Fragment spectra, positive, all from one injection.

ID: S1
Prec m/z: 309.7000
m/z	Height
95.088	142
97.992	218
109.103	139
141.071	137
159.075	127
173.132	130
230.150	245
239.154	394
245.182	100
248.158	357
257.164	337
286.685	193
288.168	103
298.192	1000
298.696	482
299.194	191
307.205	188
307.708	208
No formula scored well. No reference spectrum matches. Retention 9.0 min.

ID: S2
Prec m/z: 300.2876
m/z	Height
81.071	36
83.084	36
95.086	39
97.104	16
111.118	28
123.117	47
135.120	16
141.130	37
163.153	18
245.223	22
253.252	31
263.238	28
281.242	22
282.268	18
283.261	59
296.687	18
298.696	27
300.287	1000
Neutral losses: NH3 to 283.261. Ion formula C18H38NO2+; adduct and structure open. Retention 9.0 min.

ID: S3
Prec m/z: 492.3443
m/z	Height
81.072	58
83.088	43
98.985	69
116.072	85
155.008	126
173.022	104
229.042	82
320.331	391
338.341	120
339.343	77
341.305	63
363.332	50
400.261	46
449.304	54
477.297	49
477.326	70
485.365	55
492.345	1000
Ion formula probably C25H51NO6P+. This scan alone may not settle the call. Retention 9.0 min.

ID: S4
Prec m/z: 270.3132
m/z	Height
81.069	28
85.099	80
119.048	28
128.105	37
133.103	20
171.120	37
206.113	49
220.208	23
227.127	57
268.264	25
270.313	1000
Ion formula probably C18H40N+. Retention 9.0 min.

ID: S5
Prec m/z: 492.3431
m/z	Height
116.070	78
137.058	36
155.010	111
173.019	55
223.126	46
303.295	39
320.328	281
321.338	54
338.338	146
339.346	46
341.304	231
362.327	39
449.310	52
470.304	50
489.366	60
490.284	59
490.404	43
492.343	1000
Ion formula probably C25H51NO6P+. This scan alone may not settle the call. (p = 0.82). Retention 9.0 min.

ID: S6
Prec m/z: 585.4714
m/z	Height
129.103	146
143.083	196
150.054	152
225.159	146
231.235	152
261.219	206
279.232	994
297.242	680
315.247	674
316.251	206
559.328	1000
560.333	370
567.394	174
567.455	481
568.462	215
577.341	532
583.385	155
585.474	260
By mass alone: 129.103 C6H13N2O+. No formula scored well. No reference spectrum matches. Retention 9.0 min.

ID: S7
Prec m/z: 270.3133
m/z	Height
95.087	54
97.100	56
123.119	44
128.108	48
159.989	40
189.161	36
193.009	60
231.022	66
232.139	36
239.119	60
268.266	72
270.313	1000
Ion formula probably C18H40N+. Retention 9.0 min.

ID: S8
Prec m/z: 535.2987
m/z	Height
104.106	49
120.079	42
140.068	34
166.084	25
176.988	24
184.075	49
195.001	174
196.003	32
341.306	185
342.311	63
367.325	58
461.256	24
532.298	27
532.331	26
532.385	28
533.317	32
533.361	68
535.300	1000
By mass alone: 104.106 C5H14NO+. Often a marker: 104.106 (choline); isomers are possible. No formula scored well. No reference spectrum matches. Retention 9.0 min.

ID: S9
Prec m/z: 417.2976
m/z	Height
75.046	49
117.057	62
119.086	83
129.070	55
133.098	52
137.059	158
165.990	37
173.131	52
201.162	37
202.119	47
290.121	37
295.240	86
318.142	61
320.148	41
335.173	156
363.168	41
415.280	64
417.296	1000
Ion formula probably C26H41O4+. Retention 9.0 min.

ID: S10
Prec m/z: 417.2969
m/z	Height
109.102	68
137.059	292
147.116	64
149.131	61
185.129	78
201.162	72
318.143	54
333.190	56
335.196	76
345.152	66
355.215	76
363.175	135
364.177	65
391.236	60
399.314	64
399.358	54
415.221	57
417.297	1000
By mass alone: 149.131 C11H17+, 109.102 C8H13+. No formula scored well. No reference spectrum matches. Retention 9.0 min.

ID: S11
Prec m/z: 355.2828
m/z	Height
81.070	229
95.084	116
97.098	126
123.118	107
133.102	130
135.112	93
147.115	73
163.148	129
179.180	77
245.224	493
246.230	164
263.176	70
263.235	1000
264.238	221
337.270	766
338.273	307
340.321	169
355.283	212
Neutral losses: H2O to 337.270. Likely the lipid MG 18:2 (C21H38O4, [M+H]+). (p = 0.90). Retention 9.1 min.

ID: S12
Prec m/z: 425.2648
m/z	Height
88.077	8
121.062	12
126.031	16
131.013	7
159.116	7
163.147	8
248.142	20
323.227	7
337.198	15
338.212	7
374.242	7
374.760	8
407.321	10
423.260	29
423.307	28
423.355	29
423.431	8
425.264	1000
Ion formula probably C25H38NaO4+. This ion alone may not settle the call. Retention 9.1 min.

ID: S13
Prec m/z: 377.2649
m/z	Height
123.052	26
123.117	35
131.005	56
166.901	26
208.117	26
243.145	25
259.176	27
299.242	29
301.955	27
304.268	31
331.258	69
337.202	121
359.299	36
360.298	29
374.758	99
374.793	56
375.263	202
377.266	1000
Neutral losses: CH2O2 to 331.258. Ion formula probably C23H37O4+. This scan alone may not settle the call. Retention 9.1 min.

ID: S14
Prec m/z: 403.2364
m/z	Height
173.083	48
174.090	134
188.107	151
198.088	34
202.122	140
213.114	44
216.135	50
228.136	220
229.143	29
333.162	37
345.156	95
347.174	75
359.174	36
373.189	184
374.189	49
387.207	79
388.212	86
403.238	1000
The ion at 202.122 would be the monomer if this is a proton-bound dimer. Neutral losses: C4H8 to 347.174. Candidate ion formulas, none certain: C26H31N2O2+ (89% of fragment height). Top candidate: [M+H]+ of C26H30N2O2. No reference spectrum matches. Retention 9.1 min.

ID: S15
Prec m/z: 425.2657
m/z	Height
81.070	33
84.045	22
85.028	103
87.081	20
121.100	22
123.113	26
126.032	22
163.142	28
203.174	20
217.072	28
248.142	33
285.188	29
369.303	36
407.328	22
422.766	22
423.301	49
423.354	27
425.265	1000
Ion formula probably C25H38NaO4+. This ion alone may not settle the call. Retention 9.1 min.

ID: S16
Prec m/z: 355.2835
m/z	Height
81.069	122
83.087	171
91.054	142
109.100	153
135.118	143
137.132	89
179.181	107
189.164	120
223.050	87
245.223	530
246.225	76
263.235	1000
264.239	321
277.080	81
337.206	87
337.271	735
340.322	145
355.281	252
Neutral losses: H2O to 337.271. A weak lead: MG 18:2, C21H38O4, [M+H]+. (p = 0.65). Retention 9.1 min.

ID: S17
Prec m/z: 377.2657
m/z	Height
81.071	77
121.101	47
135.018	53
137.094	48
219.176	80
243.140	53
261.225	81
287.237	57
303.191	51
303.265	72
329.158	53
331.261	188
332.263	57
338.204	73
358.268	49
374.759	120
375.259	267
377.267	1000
Neutral losses: CH2O2 to 331.261, C2H2O3 to 303.265. Ion formula probably C23H37O4+. This scan alone may not settle the call. Retention 9.1 min.

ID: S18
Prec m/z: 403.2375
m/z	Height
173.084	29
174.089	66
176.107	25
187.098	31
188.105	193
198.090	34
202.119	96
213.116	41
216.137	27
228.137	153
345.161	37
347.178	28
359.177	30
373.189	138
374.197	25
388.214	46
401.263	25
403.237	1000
No formula scored well. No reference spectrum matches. Retention 9.1 min.

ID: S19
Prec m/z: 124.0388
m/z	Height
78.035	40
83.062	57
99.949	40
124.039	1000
Ion formula C6H6NO2+; adduct and structure open. This scan alone may not settle the call. Retention 9.1 min.

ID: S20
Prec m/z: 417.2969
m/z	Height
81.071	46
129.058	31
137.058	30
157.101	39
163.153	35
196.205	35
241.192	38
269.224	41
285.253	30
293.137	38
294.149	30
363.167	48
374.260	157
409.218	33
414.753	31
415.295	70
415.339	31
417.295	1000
Neutral losses: C5H8O4 to 285.253. Ion formula probably C26H41O4+. Retention 9.2 min.

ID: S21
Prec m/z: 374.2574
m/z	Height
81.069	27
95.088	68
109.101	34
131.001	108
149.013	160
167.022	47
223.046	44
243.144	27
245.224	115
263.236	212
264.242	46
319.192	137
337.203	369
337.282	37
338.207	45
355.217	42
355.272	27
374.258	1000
By mass alone: 109.101 C8H13+. No formula scored well. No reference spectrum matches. Retention 9.2 min.

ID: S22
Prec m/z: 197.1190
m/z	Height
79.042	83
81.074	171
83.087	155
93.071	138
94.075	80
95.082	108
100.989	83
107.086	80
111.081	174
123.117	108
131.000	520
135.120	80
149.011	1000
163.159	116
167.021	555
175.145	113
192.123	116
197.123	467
By mass alone: 123.117 C9H15+, 111.081 C7H11O+, 93.071 C7H9+. No formula scored well. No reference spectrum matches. Retention 9.2 min.

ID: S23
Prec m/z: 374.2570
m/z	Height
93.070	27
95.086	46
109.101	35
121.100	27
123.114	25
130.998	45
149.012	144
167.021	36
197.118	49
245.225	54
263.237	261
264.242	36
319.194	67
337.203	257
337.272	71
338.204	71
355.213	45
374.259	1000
By mass alone: 109.101 C8H13+, 95.086 C7H11+, 93.070 C7H9+. No formula scored well. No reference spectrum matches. Retention 9.2 min.

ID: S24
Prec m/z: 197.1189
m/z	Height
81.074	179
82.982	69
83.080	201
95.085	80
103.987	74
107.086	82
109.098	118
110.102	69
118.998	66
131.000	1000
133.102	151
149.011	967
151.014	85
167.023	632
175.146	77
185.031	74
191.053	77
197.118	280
By mass alone: 133.102 C10H13+, 107.086 C8H11+. No formula scored well. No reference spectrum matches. Retention 9.2 min.

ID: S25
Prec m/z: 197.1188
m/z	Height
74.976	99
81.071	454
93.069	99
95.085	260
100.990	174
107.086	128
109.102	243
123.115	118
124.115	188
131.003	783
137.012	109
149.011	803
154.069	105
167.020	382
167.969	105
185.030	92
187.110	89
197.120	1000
By mass alone: 109.102 C8H13+, 107.086 C8H11+, 81.071 C6H9+. No formula scored well. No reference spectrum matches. Retention 9.3 min.

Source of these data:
Organism or sample type: Mus musculus
MS platform: maXis
Preparation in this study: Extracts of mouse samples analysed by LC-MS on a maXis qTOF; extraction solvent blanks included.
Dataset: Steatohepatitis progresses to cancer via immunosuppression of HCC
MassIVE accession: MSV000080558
